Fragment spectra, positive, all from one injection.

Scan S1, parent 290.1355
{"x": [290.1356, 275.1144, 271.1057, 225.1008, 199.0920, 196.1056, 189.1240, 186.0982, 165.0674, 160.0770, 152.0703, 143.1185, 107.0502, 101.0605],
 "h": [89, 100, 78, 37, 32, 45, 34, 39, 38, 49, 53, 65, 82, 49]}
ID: By mass alone: 143.1185 C7H15N2O+, 101.0605 C5H9O2+. Observed at 55 s.

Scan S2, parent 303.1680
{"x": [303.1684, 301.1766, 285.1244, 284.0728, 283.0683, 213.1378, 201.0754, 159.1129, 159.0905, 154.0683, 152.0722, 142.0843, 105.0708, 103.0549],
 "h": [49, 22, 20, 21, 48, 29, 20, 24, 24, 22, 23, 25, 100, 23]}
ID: By mass alone: 159.1129 C7H15N2O2+, 103.0549 C8H7+. Observed at 70 s.

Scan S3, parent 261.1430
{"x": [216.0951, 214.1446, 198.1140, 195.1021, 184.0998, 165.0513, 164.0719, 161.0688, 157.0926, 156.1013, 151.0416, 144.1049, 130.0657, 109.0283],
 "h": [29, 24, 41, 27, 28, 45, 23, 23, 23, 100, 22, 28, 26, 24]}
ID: By mass alone: 130.0657 C9H8N+. Possible markers: 130.0657 (indole methylene). Observed at 72 s.

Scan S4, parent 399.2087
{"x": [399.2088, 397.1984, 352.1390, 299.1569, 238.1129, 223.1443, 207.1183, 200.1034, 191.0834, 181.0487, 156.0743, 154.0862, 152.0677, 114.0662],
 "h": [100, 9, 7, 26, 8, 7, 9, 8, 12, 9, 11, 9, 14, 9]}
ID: By mass alone: 154.0862 C8H12NO2+. Observed at 90 s.

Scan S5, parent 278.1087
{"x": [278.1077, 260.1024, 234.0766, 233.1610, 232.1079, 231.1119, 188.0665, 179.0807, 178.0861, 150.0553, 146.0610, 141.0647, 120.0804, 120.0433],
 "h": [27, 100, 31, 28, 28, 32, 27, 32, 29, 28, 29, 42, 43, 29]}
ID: Unknown. Observed at 91 s.

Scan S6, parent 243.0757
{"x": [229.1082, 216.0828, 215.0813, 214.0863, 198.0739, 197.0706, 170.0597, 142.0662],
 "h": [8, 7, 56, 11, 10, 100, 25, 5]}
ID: Formula candidates: C13H11N2O3+, score 0.91. The first would be C13H10N2O3 as [M+H]+. If C13H11N2O3+: fragment formulas: 215.0813 C12H11N2O2+, 197.0706 C12H9N2O+, 170.0597 C11H8NO+. Neutral losses: CO to 215.0813, CH2O2 to 197.0706. Observed at 92 s.

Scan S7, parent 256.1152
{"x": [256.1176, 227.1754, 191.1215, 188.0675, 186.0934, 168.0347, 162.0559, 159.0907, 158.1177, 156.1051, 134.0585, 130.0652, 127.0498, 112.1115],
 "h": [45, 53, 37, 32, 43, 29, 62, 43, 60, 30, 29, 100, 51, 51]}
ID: By mass alone: 158.1177 C8H16NO2+, 130.0652 C9H8N+, 112.1115 C7H14N+. Possible markers: 130.0652 (indole methylene). Observed at 107 s.

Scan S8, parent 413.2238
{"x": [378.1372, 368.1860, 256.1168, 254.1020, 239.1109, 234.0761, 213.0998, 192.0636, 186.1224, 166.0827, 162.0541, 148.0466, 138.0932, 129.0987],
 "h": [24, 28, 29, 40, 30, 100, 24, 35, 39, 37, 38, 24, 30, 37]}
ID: Unassigned. Observed at 115 s.

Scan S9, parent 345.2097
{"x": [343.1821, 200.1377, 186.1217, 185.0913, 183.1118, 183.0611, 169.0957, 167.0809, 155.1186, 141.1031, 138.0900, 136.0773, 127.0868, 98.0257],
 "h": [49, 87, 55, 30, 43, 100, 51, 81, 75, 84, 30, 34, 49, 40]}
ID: By mass alone: 127.0868 C6H11N2O+. Observed at 120 s.

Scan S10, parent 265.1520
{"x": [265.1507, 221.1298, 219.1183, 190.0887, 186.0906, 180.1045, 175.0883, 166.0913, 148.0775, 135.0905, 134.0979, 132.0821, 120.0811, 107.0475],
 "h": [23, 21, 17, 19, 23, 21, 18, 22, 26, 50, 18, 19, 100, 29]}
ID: Not annotated. Observed at 127 s.

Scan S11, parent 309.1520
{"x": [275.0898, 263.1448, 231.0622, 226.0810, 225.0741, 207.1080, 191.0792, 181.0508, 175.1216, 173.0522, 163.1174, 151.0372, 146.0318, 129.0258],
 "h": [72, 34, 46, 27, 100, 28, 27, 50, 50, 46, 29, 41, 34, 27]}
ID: Unassigned. Observed at 130 s.

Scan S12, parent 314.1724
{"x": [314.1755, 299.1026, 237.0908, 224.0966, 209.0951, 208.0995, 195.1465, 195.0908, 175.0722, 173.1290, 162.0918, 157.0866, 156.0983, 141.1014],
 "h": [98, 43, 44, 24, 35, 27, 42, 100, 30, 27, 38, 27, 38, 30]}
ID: By mass alone: 157.0866 C8H13O3+. Observed at 136 s.

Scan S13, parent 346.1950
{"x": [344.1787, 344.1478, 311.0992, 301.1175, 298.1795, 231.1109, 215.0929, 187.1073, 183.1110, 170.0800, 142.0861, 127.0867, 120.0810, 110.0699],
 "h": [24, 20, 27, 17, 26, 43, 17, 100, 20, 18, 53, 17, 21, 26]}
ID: By mass alone: 127.0867 C6H11N2O+, 120.0810 C8H10N+. Possible markers: 120.0810 (phenylalanine immonium). Observed at 149 s.

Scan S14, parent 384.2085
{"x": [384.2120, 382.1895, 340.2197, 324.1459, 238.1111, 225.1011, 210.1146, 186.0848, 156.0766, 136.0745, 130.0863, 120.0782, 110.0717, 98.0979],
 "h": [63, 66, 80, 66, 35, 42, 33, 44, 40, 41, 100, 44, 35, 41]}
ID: Neutral losses: CO2 to 340.2197. By mass alone: 156.0766 C6H10N3O2+, 130.0863 C6H12NO2+. Observed at 150 s.

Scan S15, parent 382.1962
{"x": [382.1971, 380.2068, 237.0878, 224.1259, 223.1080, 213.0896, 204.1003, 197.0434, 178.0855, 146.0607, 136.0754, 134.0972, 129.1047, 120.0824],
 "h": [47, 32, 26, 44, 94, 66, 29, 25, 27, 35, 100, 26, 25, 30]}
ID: Best ion formula, uncertain: C18H28N3O6+. Observed at 175 s.
Structure candidates for C18H27N3O6 [M+H]+, most likely first: Tyr-Ser-Leu, CC(C)CC(NC(=O)C(CO)NC(=O)C(N)Cc1ccc(O)cc1)C(=O)O 19%; Ser-Tyr-Leu, CC(C)CC(NC(=O)C(Cc1ccc(O)cc1)NC(=O)C(N)CO)C(=O)O 7%; Ser-Tyr-Ile, CCC(C)C(NC(=O)C(Cc1ccc(O)cc1)NC(=O)C(N)CO)C(=O)O 5%; something else 69%
Peak formulas, by exact mass: m/z 134.0972 C9H12N+; m/z 136.0754 C8H10NO+; m/z 146.0607 C9H8NO+; m/z 178.0855 C10H12NO2+; m/z 223.1080 C11H15N2O3+; m/z 237.0878 C11H13N2O4+; m/z 382.1971 precursor

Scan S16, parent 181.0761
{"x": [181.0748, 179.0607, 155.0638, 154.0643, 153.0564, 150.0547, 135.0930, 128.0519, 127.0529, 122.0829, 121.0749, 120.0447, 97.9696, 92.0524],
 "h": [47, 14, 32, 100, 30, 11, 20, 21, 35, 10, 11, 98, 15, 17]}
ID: Ion formula C12H9N2+; adduct and structure open. A better scan would help confirm this. Observed at 179 s.

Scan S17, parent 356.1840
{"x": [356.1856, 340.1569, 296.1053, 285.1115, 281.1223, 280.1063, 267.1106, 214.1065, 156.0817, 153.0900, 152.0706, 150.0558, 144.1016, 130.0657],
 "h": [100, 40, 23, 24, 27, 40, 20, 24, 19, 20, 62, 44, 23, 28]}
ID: Best ion formula, uncertain: C21H26NO4+. Observed at 185 s.

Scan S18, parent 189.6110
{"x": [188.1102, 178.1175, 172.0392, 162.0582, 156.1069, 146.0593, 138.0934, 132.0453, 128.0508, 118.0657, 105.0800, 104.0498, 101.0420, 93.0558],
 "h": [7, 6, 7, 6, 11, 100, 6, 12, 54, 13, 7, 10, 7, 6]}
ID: No confident match or formula. Observed at 186 s.

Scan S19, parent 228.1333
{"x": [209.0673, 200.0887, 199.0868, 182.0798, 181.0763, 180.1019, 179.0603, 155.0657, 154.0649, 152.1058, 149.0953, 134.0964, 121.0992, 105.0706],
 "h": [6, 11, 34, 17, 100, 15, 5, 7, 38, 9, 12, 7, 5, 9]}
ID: Unknown. Observed at 199 s.

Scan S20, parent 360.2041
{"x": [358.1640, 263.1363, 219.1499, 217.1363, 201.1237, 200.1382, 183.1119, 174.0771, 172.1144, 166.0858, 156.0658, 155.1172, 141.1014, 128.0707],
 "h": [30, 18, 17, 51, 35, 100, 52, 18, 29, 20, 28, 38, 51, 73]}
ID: By mass alone: 156.0658 C7H10NO3+, 128.0707 C6H10NO2+. Observed at 208 s.

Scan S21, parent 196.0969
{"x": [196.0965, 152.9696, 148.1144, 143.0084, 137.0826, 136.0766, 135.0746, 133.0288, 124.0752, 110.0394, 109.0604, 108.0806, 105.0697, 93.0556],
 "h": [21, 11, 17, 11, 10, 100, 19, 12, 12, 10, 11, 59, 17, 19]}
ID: Best ion formula, uncertain: C10H14NO3+. This spectrum alone may not be enough to confirm it. Observed at 214 s.
Peak formulas, by exact mass: m/z 105.0697 C8H9+ loss of C2H5NO3; m/z 108.0806 C7H10N+ loss of C3H4O3; m/z 124.0752 C7H10NO+ loss of C3H4O2; m/z 133.0288 C8H5O2+ loss of C2H9NO; m/z 136.0766 C8H10NO+ loss of C2H4O2; m/z 196.0965 precursor

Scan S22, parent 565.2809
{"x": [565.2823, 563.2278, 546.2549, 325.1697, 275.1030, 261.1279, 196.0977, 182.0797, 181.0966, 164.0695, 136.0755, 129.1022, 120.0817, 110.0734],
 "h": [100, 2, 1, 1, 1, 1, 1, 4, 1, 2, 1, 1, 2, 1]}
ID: By mass alone: 129.1022 C6H13N2O+. Observed at 216 s.

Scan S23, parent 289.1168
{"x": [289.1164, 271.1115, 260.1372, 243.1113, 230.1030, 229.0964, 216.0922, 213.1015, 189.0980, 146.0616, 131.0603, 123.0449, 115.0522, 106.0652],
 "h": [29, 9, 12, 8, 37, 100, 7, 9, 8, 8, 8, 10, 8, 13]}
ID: Likely formula C15H16N2O4 ([M+H]+, ion C15H17N2O4+). Observed at 216 s.
Peak formulas, by exact mass: m/z 106.0652 C7H8N+; m/z 123.0449 C7H7O2+; m/z 131.0603 C8H7N2+; m/z 213.1015 C13H13N2O+ loss of C2H4O3; m/z 229.0964 C13H13N2O2+ loss of C2H4O2; m/z 289.1164 precursor

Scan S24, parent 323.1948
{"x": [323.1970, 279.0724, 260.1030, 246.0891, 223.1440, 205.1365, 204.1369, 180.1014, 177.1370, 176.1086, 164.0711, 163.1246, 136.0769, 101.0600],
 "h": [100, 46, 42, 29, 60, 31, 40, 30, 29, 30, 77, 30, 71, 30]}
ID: Neutral losses: C6H10O4 to 177.1370. By mass alone: 101.0600 C5H9O2+. Observed at 231 s.

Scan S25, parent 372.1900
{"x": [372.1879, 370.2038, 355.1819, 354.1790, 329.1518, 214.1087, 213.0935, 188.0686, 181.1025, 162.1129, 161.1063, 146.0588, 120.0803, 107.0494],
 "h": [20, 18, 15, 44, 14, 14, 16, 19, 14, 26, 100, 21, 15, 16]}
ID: Best ion formula, uncertain: C20H26N3O4+. Observed at 234 s.

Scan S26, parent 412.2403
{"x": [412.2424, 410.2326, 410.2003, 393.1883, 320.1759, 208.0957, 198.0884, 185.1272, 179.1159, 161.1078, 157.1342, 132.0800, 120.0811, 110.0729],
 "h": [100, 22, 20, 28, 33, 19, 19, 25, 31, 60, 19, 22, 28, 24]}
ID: By mass alone: 161.1078 C10H13N2+, 157.1342 C8H17N2O+, 132.0800 C9H10N+, 120.0811 C8H10N+. Possible markers: 120.0811 (phenylalanine immonium). Observed at 239 s.

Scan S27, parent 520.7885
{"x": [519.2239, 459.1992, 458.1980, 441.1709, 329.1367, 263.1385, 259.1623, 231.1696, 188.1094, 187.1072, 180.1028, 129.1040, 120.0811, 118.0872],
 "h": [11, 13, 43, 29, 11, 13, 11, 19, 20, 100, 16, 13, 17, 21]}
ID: By mass alone: 120.0811 C8H10N+. Possible markers: 120.0811 (phenylalanine immonium). Observed at 240 s.

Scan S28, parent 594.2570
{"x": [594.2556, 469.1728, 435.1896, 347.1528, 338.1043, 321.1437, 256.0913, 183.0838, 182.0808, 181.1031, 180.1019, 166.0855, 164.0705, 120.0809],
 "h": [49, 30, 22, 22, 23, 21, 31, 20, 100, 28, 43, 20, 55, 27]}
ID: By mass alone: 120.0809 C8H10N+. Possible markers: 120.0809 (phenylalanine immonium). Observed at 245 s.

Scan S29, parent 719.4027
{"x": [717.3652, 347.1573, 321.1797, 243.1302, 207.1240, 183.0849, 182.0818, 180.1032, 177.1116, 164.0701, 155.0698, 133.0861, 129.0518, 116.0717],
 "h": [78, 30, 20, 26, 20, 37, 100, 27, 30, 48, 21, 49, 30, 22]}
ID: Best ion formula, uncertain: C32H63O17+. Another ion of the same compound would help confirm this. Some main peaks are unassigned, so the spectrum may be mixed. Observed at 247 s.

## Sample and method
Source: Homo sapiens
Acquired on: maXis
Material: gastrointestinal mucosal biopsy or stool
Method: aqueous extract, maXis
Data set: Human dataset
Tags: Human, Gastrointestinal tract
Repository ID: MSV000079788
